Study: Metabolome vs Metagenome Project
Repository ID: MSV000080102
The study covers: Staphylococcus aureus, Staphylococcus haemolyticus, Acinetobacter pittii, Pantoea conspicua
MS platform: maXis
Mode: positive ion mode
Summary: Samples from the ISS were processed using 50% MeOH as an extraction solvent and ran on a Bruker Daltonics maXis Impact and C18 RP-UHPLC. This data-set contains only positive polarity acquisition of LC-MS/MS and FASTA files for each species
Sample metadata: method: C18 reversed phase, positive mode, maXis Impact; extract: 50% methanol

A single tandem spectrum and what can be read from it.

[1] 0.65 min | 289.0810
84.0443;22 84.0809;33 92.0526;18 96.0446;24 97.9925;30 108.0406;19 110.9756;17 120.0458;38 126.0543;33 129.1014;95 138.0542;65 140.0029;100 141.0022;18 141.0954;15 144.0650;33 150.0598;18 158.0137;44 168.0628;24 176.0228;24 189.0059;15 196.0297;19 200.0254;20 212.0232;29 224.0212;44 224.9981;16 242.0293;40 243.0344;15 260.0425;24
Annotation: Low-mass fragments fit 96.0446 C5H6NO+, 84.0809 C5H10N+, 84.0443 C4H6NO+. Possible markers: 84.0809 (lysine or pipecolate immonium), 84.0443 (glutamate or glutamine fragment). Formula: undetermined. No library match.
